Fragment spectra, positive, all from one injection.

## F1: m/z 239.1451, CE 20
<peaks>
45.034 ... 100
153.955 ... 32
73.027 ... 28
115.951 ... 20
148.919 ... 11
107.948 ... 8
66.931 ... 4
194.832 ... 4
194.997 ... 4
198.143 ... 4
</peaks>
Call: Small ions: 45.034 C2H5O+. RT = 21.5 min

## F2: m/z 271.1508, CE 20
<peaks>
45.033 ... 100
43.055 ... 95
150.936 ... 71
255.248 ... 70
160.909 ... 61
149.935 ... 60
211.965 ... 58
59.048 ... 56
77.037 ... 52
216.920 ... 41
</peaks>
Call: Small ions: 59.048 C3H7O+, 45.033 C2H5O+, 43.055 C3H7+. RT = 21.6 min

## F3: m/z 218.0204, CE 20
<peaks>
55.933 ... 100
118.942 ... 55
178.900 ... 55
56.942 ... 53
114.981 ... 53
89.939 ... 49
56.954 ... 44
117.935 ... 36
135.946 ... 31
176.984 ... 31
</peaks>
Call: Reads as inorganic or metal-containing ion. RT = 21.6 min

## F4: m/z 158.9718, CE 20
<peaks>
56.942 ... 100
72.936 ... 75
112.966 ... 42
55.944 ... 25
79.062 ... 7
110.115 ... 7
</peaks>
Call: Reads as inorganic or metal-containing ion. RT = 21.5 min

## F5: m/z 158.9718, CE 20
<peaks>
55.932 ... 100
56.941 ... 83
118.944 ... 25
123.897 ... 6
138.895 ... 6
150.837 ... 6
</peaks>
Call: Reads as inorganic or metal-containing ion. RT = 21.6 min

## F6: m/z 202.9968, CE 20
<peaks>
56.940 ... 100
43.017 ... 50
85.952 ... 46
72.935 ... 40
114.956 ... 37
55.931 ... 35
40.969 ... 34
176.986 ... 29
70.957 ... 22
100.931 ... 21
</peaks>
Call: Reads as inorganic or metal-containing ion. RT = 21.6 min

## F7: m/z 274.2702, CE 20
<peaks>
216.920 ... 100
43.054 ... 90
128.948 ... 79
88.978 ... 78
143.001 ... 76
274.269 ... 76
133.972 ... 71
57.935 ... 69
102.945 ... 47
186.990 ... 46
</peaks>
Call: Tentative composition C16H36NO2+. A better scan would help confirm this. Some main peaks are unassigned, so the spectrum may be mixed. RT = 21.5 min

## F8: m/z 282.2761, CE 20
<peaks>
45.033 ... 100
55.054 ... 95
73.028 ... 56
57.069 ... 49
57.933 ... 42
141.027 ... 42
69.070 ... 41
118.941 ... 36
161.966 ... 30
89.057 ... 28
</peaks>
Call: Tentative composition C18H36NO+. RT = 21.5 min.
Peak assignments: 69.070 C5H9+; 57.069 C4H9+; 55.054 C4H7+; 45.033 C2H5O+

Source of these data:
Organism: Homo sapiens
Instrument: Bruker TIMS tof MS
Preparation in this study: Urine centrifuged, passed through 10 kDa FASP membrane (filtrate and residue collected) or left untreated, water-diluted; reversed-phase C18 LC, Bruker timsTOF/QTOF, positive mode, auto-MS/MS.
Extract: FASP filtrate
Material: urine
Sample: sample source: Urine; chromatography: Reversed phase; Bruker Intensity Solo 1.8 C18-2 (2.1 × 100 mm 1.8 μm 90 Å)
Project: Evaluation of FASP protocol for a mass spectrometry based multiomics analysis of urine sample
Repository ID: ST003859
